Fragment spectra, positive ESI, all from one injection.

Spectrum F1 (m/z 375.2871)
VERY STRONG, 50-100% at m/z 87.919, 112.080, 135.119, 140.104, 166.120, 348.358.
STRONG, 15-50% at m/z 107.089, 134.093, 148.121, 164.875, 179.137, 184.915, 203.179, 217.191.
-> Ion formula probably C24H39O3+. This scan alone may not settle the call. Some main peaks are unassigned, so the spectrum may be mixed. Retention 13.1 min.

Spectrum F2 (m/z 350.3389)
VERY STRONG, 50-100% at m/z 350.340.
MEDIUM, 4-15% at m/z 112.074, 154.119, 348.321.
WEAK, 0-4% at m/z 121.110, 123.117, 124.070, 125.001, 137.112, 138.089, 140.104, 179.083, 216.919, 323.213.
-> Low-mass fragments fit 123.117 C9H15+. Formula: undetermined. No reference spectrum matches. Retention 12.8 min.

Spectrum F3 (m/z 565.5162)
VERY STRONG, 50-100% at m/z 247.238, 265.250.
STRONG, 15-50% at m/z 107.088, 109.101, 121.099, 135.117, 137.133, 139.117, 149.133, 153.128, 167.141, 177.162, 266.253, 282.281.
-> Ion formula probably C36H69O4+. This spectrum alone may not be enough to confirm it. Some main peaks are unassigned, so the spectrum may be mixed. Retention 14.5 min.

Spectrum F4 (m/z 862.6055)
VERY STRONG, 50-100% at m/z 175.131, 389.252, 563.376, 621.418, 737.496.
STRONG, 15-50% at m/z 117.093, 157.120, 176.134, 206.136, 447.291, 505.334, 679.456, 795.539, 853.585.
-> Formula: undetermined. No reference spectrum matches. Retention 13.2 min.

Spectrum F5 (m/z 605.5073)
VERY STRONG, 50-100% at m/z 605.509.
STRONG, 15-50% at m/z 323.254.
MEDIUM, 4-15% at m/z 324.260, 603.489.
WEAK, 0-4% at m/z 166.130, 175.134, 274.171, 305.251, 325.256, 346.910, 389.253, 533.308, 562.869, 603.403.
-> Tentatively 12-(12-hydroxyoctadecanoyloxy)octadecanoic acid, CCCCCCC(O)CCCCCCCCCCC(=O)OC(CCCCCC)CCCCCCCCCCC(=O)O or a related isomer (C36H70O5, [M+Na]+). Class: Fatty Acyls. Another ion of the same compound would help confirm this. Retention 13.6 min.
Peak assignments: 605.509 C36H70NaO5+ (precursor) | 323.254 C18H36NaO3+

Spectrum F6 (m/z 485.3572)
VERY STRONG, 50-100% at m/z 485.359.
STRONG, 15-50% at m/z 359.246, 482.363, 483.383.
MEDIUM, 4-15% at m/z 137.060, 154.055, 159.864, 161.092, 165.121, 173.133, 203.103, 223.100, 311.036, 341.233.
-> Low-mass fragments fit 173.133 C13H17+. Formula: undetermined. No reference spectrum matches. Retention 12.1 min.

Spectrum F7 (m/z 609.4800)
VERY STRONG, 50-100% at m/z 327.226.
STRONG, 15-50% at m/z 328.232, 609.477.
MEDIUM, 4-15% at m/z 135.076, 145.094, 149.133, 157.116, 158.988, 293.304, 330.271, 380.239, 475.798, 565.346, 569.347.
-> Low-mass fragments fit 149.133 C11H17+. Formula: undetermined. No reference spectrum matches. Retention 14.5 min.

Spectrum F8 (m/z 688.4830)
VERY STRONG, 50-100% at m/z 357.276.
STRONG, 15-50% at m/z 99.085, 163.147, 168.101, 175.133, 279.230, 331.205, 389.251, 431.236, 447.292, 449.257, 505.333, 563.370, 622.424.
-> Low-mass fragments fit 163.147 C12H19+. Formula: undetermined. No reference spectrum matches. Retention 11.9 min.

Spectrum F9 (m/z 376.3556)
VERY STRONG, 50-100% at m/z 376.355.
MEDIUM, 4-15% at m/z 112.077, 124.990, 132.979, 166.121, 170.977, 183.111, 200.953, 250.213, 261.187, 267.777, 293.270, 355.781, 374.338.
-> Ion formula probably C23H47NNaO+. Another ion of the same compound would help confirm this. Retention 12.9 min.

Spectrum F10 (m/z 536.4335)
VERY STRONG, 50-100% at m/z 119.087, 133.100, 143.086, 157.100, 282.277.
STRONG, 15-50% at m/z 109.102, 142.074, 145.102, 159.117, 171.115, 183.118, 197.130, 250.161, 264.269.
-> Low-mass fragments fit 159.117 C12H15+, 143.086 C11H11+, 109.102 C8H13+. Formula: undetermined. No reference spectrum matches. Retention 14.2 min.

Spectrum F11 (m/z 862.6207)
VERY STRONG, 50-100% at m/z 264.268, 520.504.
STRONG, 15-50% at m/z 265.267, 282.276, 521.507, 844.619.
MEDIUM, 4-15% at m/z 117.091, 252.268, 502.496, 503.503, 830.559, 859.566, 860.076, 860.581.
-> Likely the lipid Hex2Cer 34:1;O2 (C46H87NO13, [M+H]+). Retention 12.5 min.

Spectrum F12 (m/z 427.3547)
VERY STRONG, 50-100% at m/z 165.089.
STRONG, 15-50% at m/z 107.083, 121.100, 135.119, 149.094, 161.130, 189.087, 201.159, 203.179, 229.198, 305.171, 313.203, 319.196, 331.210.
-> Formula: undetermined. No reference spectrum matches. Retention 11.3 min.

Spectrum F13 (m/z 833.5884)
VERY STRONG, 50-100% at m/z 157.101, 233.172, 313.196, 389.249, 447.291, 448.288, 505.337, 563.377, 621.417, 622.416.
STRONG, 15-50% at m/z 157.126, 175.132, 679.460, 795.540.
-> Low-mass fragments fit 157.101 C12H13+. Formula: undetermined. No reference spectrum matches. Retention 13.0 min.

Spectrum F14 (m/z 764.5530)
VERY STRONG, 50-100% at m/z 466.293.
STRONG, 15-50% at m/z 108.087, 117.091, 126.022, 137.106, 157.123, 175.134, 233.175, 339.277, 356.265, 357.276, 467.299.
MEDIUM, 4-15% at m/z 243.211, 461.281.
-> Low-mass fragments fit 157.123 C9H17O2+. Formula: undetermined. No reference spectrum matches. Retention 12.7 min.

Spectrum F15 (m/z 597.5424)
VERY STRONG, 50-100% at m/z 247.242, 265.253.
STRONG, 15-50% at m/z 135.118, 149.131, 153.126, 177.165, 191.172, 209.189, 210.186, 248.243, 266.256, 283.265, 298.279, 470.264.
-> Low-mass fragments fit 135.118 C10H15+. Formula: undetermined. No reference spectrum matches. Retention 14.2 min.

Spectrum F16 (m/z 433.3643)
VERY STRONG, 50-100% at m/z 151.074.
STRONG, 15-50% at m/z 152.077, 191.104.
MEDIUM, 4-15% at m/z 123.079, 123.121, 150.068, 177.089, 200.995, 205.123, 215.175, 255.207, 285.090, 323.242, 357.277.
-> Ion formula probably C28H49O3+. This scan alone may not settle the call. Retention 11.9 min.
Peak assignments: 205.123 C13H17O2+ | 151.074 C9H11O2+
Ranked candidates for C28H48O3 [M+H]+: 13'-Hydroxy-gamma-tocopherol, Cc1c(O)cc2c(c1C)OC(C)(CCCC(C)CCCC(C)CCCC(C)CO)CC2 17% | something else 83%

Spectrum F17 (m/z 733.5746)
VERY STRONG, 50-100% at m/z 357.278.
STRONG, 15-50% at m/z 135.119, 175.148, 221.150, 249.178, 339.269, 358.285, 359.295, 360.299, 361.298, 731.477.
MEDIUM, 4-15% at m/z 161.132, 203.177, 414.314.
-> Ion formula probably C48H77O5+. Class: Steroids and steroid derivatives. Retention 12.7 min.
Peak assignments: 414.314 C27H42O3+• | 359.295 C24H39O2+ | 358.285 C24H38O2+• | 357.278 C24H37O2+ | 339.269 C24H35O+ | 175.148 C13H19+ | 161.132 C12H17+
Ranked candidates: CCC=CCC=CCC=CCC=CCC=CCCCCCCCC(=O)OC1CCC2(C)C(CCC3C2CC(O)C2(C)C(C(C)CCC(=O)O)CCC32)C1 as [M+H]+ 16% | CC(CCC(=O)OC1CCC2(C)C(C1)CC(O)C1C2CCC2(C)C(C(C)CCC(=O)O)CCC12)C1CCC2C3C(O)CC4CCCCC4(C)C3CCC12C as [M+H-H2O]+ 14% | CC(CCC(=O)O)C1CCC2C3CCC4CC(OC(=O)CCC(C)C5CCC6C7CC(O)C8CC(O)CCC8(C)C7CCC56C)CCC4(C)C3CCC12C as [M+H-H2O]+ 7% | CC(CCC(=O)OC1CCC2(C)C(C1)CC(O)C1C2CCC2(C)C(C(C)CCC(=O)O)CCC12)C1CCC2C3CCC4CC(O)CCC4(C)C3CCC12C as [M+H-H2O]+ (in silico) 4% | CC(CCC(=O)O)C1CCC2C3CCC4CC(OC(=O)CCC(C)C5CCC6C7C(O)CC8CC(O)CCC8(C)C7CCC56C)CCC4(C)C3CCC12C as [M+H-H2O]+ 3% | something else 56%

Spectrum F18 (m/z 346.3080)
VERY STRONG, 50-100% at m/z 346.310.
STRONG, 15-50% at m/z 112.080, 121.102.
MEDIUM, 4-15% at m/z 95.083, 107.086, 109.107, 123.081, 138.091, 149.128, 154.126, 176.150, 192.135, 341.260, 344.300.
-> Ion formula probably C23H40NO+. This scan alone may not settle the call. Retention 12.0 min.

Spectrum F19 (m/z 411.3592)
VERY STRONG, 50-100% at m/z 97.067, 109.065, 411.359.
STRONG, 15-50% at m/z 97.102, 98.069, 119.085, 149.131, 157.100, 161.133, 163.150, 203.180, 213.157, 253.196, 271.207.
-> Ion formula probably C29H47O+. This scan alone may not settle the call. Retention 13.5 min.

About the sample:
Organism: Homo sapiens
Acquired on: maXis
Study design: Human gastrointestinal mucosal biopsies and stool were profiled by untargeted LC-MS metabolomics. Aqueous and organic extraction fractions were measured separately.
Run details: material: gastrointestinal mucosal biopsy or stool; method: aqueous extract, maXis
Study: Human dataset
